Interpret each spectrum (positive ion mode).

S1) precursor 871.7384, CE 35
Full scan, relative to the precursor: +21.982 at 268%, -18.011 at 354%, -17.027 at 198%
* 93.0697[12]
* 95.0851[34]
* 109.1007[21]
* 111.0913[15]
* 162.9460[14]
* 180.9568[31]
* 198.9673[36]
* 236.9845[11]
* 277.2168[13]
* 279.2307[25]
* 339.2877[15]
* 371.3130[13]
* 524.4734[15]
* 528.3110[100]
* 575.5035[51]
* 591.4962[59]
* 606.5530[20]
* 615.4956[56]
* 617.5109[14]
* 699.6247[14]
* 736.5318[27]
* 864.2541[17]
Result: Small ions: 111.0913 C6H11N2+, 109.1007 C8H13+, 95.0851 C7H11+, 93.0697 C7H9+. Eluted at 539 s.

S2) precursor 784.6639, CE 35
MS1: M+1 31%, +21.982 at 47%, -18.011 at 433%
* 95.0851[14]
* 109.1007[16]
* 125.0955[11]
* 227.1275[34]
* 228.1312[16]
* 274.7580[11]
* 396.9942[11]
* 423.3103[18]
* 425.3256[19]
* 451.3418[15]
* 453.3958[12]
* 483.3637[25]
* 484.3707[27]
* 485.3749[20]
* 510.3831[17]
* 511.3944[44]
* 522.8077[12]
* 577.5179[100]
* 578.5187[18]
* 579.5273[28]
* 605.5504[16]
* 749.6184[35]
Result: Small ions: 125.0955 C8H13O+, 109.1007 C8H13+, 95.0851 C7H11+. Eluted at 539 s.

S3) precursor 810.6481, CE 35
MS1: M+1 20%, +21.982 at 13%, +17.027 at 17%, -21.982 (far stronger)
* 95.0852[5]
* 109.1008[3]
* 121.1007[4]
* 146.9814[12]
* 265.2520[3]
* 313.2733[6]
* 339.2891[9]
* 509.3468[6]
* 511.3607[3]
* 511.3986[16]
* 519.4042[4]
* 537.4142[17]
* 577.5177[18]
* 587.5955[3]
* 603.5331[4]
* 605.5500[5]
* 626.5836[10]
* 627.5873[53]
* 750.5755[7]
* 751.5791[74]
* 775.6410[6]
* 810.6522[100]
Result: Small ions: 121.1007 C9H13+, 95.0852 C7H11+. Eluted at 539 s.

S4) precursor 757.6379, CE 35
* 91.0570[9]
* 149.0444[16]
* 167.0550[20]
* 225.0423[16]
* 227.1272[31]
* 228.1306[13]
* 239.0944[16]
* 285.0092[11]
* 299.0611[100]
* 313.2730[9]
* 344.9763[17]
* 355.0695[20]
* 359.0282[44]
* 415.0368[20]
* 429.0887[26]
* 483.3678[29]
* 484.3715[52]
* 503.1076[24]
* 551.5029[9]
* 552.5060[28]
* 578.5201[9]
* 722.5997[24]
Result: Ion formula C44H86NO8+; adduct and structure open. The selected precursor is its M+1 isotope peak. The spectrum may be mixed. Eluted at 540 s.

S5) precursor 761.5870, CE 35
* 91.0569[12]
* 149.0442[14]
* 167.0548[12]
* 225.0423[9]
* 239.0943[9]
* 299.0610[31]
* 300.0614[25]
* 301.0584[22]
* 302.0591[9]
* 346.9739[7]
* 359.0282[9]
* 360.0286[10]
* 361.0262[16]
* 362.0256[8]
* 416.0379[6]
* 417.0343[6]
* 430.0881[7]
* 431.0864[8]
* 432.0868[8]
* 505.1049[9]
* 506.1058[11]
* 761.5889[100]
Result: Small ions: 149.0442 C5H9O5+. The spectrum may be mixed. Eluted at 540 s.

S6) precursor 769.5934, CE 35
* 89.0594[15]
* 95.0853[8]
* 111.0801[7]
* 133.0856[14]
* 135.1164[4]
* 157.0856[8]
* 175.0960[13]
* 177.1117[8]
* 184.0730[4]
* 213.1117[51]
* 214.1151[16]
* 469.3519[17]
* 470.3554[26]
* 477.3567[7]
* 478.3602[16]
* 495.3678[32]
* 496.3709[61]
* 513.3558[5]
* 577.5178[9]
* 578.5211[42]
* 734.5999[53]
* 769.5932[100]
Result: Best ion formula, uncertain: C46H82NaO7+. The spectrum may be mixed. Eluted at 540 s.
Peak formulas, by exact mass: 769.5932 = C46H82NaO7+ precursor; 577.5178 = C37H69O4+; 495.3678 = C29H51O6+; 477.3567 = C29H49O5+; 469.3519 = C27H49O6+; 213.1117 = C11H17O4+; 175.0960 = C8H15O4+; 157.0856 = C8H13O3+; 135.1164 = C10H15+; 111.0801 = C7H11O+; 95.0853 = C7H11+

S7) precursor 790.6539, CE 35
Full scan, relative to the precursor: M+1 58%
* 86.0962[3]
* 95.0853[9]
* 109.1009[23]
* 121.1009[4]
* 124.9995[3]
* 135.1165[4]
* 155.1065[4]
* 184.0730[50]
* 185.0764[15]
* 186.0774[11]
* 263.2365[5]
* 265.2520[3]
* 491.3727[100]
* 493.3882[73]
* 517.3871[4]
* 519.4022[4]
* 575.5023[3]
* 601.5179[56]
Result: Small ions: 109.1009 C8H13+, 95.0853 C7H11+. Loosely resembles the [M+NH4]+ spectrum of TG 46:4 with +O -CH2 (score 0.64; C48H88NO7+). Eluted at 541 s.

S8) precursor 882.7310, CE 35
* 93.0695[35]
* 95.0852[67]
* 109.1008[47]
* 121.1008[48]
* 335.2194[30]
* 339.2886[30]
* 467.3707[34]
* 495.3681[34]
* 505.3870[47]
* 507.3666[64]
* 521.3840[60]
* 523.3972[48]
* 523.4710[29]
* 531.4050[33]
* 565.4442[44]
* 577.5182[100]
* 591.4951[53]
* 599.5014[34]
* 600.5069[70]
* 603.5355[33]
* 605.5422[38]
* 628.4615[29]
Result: Small ions: 121.1008 C9H13+, 109.1008 C8H13+, 95.0852 C7H11+, 93.0695 C7H9+. The spectrum may be mixed. Eluted at 541 s.

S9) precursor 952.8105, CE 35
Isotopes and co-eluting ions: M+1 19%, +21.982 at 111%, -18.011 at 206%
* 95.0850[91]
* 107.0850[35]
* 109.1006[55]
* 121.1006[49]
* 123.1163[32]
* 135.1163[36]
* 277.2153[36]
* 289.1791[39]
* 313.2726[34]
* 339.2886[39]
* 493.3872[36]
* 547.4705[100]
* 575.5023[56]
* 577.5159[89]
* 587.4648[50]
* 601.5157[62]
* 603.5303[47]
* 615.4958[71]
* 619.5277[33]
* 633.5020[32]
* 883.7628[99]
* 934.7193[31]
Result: Small ions: 135.1163 C10H15+, 123.1163 C9H15+, 121.1006 C9H13+, 109.1006 C8H13+, 107.0850 C8H11+, 95.0850 C7H11+. Eluted at 541 s.

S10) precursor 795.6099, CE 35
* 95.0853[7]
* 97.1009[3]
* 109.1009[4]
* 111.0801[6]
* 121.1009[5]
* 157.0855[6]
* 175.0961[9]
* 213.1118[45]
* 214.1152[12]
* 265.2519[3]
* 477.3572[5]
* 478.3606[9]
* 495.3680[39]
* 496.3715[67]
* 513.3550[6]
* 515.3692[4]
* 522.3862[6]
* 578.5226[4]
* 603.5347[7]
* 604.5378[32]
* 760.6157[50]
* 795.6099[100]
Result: Best ion formula, uncertain: C48H84NaO7+. The spectrum may be mixed. Eluted at 542 s.
Peak formulas, by exact mass: 795.6099 = C48H84NaO7+ precursor; 603.5347 = C39H71O4+; 515.3692 = C30H52NaO5+; 495.3680 = C29H51O6+; 477.3572 = C29H49O5+; 265.2519 = C18H33O+; 213.1118 = C11H17O4+; 175.0961 = C8H15O4+; 157.0855 = C8H13O3+; 121.1009 = C9H13+; 111.0801 = C7H11O+; 109.1009 = C8H13+; 97.1009 = C7H13+; 95.0853 = C7H11+

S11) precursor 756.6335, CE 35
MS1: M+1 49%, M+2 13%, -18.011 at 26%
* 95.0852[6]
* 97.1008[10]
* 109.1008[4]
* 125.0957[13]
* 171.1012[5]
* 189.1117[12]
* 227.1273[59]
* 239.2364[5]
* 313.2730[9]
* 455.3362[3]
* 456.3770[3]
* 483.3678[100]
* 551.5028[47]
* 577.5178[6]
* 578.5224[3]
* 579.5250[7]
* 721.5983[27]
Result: Best ion formula, uncertain: C44H86NO8+. Eluted at 542 s.
Peak formulas, by exact mass: 577.5178 = C37H69O4+; 551.5028 = C35H67O4+; 483.3678 = C28H51O6+; 313.2730 = C19H37O3+; 239.2364 = C16H31O+; 227.1273 = C12H19O4+; 189.1117 = C9H17O4+; 171.1012 = C9H15O3+; 125.0957 = C8H13O+; 109.1008 = C8H13+; 97.1008 = C7H13+; 95.0852 = C7H11+

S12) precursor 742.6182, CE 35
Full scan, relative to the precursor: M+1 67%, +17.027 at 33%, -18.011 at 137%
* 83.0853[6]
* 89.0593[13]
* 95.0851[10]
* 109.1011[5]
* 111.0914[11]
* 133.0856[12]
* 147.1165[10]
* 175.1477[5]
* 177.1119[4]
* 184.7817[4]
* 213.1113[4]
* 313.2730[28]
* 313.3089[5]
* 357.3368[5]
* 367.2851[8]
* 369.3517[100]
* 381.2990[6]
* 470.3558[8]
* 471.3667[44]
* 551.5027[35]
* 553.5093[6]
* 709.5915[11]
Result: C43H84NO8+; most likely C43H80O8 as [M+NH4]+. No structure assigned. (p = 0.82). Eluted at 542 s.
Peak formulas, by exact mass: 551.5027 = C35H67O4+; 471.3667 = C27H51O6+; 381.2990 = C23H41O4+; 369.3517 = C27H45+; 313.3089 = C20H41O2+; 313.2730 = C19H37O3+; 213.1113 = C11H17O4+; 175.1477 = C13H19+; 147.1165 = C11H15+; 109.1011 = C8H13+; 95.0851 = C7H11+; 83.0853 = C6H11+

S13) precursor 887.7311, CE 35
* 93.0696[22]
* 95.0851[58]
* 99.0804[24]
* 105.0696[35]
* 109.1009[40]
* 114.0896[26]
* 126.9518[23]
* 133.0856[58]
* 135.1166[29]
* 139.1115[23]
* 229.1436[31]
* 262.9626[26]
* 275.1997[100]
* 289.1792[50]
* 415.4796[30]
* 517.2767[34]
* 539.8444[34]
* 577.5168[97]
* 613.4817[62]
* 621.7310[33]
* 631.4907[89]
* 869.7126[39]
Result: Best ion formula, uncertain: C55H99O8+. Another ion of the same compound would help confirm this. (p = 0.56) The spectrum may be mixed. Eluted at 542 s.
Peak formulas, by exact mass: 631.4907 = C39H67O6+; 613.4817 = C39H65O5+; 577.5168 = C37H69O4+; 289.1792 = C18H25O3+; 275.1997 = C18H27O2+; 229.1436 = C12H21O4+; 139.1115 = C9H15O+; 135.1166 = C10H15+; 109.1009 = C8H13+; 105.0696 = C8H9+; 99.0804 = C6H11O+; 95.0851 = C7H11+; 93.0696 = C7H9+

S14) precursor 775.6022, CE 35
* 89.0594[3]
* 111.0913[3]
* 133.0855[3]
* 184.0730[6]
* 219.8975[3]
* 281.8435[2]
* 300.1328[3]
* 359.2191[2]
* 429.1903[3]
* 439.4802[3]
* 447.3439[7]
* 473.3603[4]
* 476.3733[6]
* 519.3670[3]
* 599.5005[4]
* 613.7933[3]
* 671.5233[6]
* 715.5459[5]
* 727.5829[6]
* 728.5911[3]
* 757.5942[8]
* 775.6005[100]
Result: Small ions: 133.0855 C6H13O3+, 111.0913 C6H11N2+, 89.0594 C4H9O2+. Eluted at 542 s.

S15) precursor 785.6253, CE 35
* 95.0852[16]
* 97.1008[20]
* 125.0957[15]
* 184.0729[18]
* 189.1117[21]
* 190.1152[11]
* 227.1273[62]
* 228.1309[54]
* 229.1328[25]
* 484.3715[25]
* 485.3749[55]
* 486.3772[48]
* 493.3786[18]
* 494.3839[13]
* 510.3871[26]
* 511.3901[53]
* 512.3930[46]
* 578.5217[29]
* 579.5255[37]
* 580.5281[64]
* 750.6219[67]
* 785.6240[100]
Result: Best ion formula, uncertain: C47H86NaO7+. Another ion of the same compound would help confirm this. Some main peaks are unassigned, so the spectrum may be mixed. The spectrum may be mixed. Eluted at 542 s.

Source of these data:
Mass spectrometer: Obitrap ID-X Tribrid
Study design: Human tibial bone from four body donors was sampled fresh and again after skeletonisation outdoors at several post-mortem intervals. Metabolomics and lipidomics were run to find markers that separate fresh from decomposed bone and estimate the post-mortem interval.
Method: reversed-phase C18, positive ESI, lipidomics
Run type: pooled QC
Sample metadata: material: Bone
Project: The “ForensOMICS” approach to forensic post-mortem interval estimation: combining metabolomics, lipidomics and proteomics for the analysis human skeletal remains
